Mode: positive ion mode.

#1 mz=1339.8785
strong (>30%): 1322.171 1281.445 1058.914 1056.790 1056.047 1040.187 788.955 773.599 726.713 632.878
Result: Best ion formula, uncertain: C68H127N2O23+. This ion alone may not settle the call. Much of the strong signal is not assigned to this ion. Retention 3677 s.

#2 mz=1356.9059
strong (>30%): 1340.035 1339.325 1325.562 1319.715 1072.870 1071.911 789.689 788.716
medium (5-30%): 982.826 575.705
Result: Best ion formula, uncertain: C68H130N3O23+. This ion alone may not settle the call. Much of the strong signal is not assigned to this ion. Retention 3684 s.

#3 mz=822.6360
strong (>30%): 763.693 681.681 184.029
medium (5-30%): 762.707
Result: Best ion formula, uncertain: C48H89NO7P+. A better scan would help confirm this. Retention 3685 s.

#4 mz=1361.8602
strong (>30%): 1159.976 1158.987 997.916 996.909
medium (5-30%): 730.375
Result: Tentatively CCCCCCCCCCCCCC=CC(O)C(COC1OC(CO)C(OC2OC(CO)C(OC3OC(CO)C(O)C(O)C3NC(C)=O)C(OC3OC(CO)C(O)C(O)C3O)C2O)C(O)C1O)NC(=O)CCCCCCCCCCCCCCCCCCCCCCC or a related isomer (C68H126N2O23, [M+Na]+). A better scan would help confirm this. Retention 3688 s.

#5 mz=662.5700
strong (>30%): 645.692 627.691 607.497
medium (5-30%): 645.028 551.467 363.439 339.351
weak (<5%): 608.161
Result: Best ion formula, uncertain: C41H76NO5+. A better scan would help confirm this. Much of the strong signal is not assigned to this ion. Retention 3689 s.

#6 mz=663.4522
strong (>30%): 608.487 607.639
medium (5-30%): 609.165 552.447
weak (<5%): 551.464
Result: Composition C42H64O4P+; not identified further. A better scan would help confirm this. Much of the strong signal is not assigned to this ion. Retention 3692 s.

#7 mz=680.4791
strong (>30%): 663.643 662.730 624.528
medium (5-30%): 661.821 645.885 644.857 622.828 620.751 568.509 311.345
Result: Best ion formula, uncertain: C42H67NO4P+. This ion alone may not settle the call. Retention 3695 s.

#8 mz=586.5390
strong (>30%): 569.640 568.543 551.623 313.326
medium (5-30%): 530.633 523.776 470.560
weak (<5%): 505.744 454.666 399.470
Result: Best ion formula, uncertain: C35H72NO5+. A better scan would help confirm this. Much of the strong signal is not assigned to this ion. Retention 3699 s.

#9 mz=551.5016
strong (>30%): 551.502 [precursor] 109.101 [C8H13+] 95.085 [C7H11+]
medium (5-30%): 495.265 439.202 239.236 [C16H31O+] 137.132 [C10H17+] 123.117 [C9H15+] 97.101 [C7H13+]
weak (<5%): 111.117 [C8H15+]
Result: Composition C35H67O4+; not identified further. Class: Glycerolipids. Retention 3699 s.

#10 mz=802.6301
strong (>30%): 760.667 184.036 [C4H11NO5P+]
medium (5-30%): 785.901 184.994
weak (<5%): 680.687 662.729
Result: Best ion formula, uncertain: C45H89NO8P+. A better scan would help confirm this. Retention 3700 s.

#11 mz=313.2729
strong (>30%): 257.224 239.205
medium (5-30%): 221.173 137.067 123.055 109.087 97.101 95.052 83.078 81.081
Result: Best ion formula, uncertain: C19H37O3+. Retention 3700 s.

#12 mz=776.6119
strong (>30%): 652.742 392.336 [C21H46NO5+] 184.053
medium (5-30%): 758.727 591.667 385.352 184.911
weak (<5%): 390.356 [C22H48NO4+]
Result: A weak lead: PC 35:0, C43H86NO8P, [M+H]+. A better scan would help confirm this. Retention 3701 s.

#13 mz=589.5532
strong (>30%): 307.298 [C21H39O+] 262.252 135.116 [C10H15+] 123.116 [C9H15+] 121.101 [C9H13+] 109.101 [C8H13+] 97.101 [C7H13+] 95.085 [C7H11+]
medium (5-30%): 263.255 97.065 [C6H9O+]
Result: Likely formula C39H72O3 ([M+H]+, ion C39H73O3+). Retention 3704 s.

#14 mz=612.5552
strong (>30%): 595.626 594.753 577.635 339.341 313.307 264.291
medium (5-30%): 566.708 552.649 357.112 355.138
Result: Best ion formula, uncertain: C37H74NO5+. Much of the strong signal is not assigned to this ion. Retention 3713 s.

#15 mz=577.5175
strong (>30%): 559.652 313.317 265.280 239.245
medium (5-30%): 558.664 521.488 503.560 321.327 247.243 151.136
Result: Best ion formula, uncertain: C37H69O4+. Retention 3715 s.

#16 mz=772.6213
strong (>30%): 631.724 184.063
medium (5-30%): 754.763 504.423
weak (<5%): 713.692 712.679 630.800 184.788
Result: Best ion formula, uncertain: C44H87NO7P+. A better scan would help confirm this. Much of the strong signal is not assigned to this ion. Retention 3716 s.

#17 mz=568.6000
strong (>30%): 568.600 [precursor] 300.325 [C19H42NO+]
medium (5-30%): 550.591 [C37H76NO+] 312.326 [C20H42NO+] 296.331 [C20H42N+] 268.271 267.268 [C18H35O+] 97.101 [C7H13+]
weak (<5%): 282.315 [C19H40N+] 111.117
Result: Best ion formula, uncertain: C37H78NO2+. A better scan would help confirm this. Retention 3720 s.

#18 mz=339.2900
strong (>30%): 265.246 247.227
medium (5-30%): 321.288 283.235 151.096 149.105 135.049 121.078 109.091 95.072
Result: Best ion formula, uncertain: C21H39O3+. A better scan would help confirm this. Retention 3721 s.

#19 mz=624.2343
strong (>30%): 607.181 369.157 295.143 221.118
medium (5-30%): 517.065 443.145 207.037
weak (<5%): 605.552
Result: Reads as siloxane background ion. A better scan would help confirm this. Retention 3728 s.

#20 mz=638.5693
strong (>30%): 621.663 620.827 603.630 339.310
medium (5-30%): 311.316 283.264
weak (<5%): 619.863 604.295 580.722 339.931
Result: Best ion formula, uncertain: C39H76NO5+. A better scan would help confirm this. Retention 3734 s.

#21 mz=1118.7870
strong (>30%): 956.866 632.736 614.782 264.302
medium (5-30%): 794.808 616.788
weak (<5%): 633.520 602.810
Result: Composition C60H112NO17+; not identified further. A better scan would help confirm this. Much of the strong signal is not assigned to this ion. Retention 3734 s.

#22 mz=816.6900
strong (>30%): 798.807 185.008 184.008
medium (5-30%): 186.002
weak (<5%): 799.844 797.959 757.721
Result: A weak lead: SM 41:2;O2, C46H91N2O6P, [M+NH4]+. A better scan would help confirm this. Retention 3735 s.

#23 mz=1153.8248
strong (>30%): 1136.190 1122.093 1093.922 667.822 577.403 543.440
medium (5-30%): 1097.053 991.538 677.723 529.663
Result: Best ion formula, uncertain: C60H117N2O18+. This ion alone may not settle the call. Retention 3736 s.

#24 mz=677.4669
strong (>30%): 565.342 [C35H50O4P+]
medium (5-30%): 621.405 [C39H58O4P+] 509.280 [C31H42O4P+] 439.202 [C26H32O4P+]
weak (<5%): 383.139
Result: Best ion formula, uncertain: C43H66O4P+. Retention 3737 s.

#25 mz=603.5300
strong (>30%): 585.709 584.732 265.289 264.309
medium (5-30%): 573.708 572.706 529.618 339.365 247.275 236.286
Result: Composition C39H71O4+; not identified further. A better scan would help confirm this. Much of the strong signal is not assigned to this ion. Retention 3738 s.

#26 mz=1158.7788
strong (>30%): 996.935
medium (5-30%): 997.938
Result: Best ion formula, uncertain: C60H113NNaO18+. A better scan would help confirm this. Retention 3739 s.

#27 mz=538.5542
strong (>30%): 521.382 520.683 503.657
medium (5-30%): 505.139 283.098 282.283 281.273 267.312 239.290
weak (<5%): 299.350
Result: Best ion formula, uncertain: C35H72NO2+. A better scan would help confirm this. Retention 3741 s.

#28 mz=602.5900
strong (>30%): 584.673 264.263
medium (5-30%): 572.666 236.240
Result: Composition C40H76NO2+; not identified further. A better scan would help confirm this. Much of the strong signal is not assigned to this ion. Retention 3743 s.

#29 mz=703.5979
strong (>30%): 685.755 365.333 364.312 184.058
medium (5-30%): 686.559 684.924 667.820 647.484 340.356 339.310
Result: Composition C43H79N2O5+; not identified further. This ion alone may not settle the call. Much of the strong signal is not assigned to this ion. Retention 3748 s.

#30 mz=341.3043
strong (>30%): 341.304 [precursor]
medium (5-30%): 285.278 [C18H37O2+] 123.117 [C9H15+] 111.117 [C8H15+] 109.101 [C8H13+] 97.101 [C7H13+] 95.085 [C7H11+]
weak (<5%): 267.267 [C18H35O+] 137.132 [C10H17+] 103.075 [C5H11O2+]
Result: Likely formula C21H40O3 ([M+H]+, ion C21H41O3+). Retention 3748 s.

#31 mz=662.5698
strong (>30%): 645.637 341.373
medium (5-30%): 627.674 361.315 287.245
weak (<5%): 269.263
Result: Composition C41H76NO5+; not identified further. A better scan would help confirm this. Much of the strong signal is not assigned to this ion. Retention 3751 s.

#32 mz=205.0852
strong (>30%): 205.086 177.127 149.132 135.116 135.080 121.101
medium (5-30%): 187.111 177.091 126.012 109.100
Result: Composition C12H13O3+; not identified further. A better scan would help confirm this. Retention 3761 s.

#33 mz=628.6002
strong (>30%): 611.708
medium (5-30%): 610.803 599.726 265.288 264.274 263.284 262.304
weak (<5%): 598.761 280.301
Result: Composition C42H78NO2+; not identified further. A better scan would help confirm this. Much of the strong signal is not assigned to this ion. Retention 3765 s.

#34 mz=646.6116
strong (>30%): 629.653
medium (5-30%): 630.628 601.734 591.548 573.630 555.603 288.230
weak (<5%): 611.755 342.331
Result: Best ion formula, uncertain: C42H80NO3+. A better scan would help confirm this. Much of the strong signal is not assigned to this ion. Retention 3766 s.

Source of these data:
Organism: Homo sapiens
MS platform: LTQ Orbitrap Velos
Material: primary lung fibroblasts
Time: 24 h
Method: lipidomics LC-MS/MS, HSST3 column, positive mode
Treatment: icMERS-CoV infection
Study: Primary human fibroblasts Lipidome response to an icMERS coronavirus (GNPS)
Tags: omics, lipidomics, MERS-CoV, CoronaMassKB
